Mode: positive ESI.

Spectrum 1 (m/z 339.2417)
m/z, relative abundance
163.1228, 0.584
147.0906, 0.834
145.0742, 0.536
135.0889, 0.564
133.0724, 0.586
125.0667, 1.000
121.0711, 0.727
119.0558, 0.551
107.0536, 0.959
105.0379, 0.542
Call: Fragments with one fitting formula: 163.1228 C10H15N2+. Retention time: 177 s.

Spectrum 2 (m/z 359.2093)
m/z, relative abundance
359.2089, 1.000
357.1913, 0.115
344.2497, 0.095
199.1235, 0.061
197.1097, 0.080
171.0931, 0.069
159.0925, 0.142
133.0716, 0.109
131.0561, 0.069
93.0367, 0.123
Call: Unassigned. Retention time: 46 s.

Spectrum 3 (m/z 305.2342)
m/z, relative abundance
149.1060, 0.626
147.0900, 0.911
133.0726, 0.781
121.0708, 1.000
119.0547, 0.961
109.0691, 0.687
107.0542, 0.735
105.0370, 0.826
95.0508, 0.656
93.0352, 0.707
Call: No annotation. Retention time: 5 s.

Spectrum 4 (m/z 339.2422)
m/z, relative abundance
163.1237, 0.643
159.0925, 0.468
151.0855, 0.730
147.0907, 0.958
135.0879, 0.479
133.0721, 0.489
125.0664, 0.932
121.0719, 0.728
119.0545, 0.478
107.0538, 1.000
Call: Not annotated. Retention time: 123 s.

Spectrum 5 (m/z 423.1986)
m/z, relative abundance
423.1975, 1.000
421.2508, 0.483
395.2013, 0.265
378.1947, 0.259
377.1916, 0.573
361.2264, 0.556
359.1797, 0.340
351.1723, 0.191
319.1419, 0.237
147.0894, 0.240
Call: Losses from the precursor: CH2O2 to 377.1916. Retention time: 187 s.

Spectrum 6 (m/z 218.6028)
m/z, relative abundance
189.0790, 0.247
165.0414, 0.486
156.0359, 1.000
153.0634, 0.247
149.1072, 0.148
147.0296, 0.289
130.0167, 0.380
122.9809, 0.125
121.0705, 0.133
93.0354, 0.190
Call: Not annotated. Retention time: 174 s.

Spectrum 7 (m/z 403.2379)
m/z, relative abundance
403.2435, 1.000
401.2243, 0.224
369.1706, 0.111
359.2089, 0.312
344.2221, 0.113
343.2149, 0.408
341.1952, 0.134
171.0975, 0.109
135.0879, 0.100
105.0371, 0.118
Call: Losses from the precursor: C2H4O2 to 343.2149. Retention time: 159 s.

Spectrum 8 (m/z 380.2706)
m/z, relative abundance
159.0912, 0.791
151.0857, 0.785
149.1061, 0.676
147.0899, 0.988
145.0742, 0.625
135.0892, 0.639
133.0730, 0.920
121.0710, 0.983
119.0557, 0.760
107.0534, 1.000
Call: No confident match or formula. Retention time: 180 s.

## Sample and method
Species: Sarcophyton glaucum
Instrument: maXis
Sample: latitude and longitude as deposited: 7.34 N, 134.43 E; genotype: clade D; extract: dichloromethane-methanol (1:1); method: C18 reverse phase, ESI positive, maXis; material: soft coral tissue, dried
Dataset: Sarcophyton coral samples from Palau
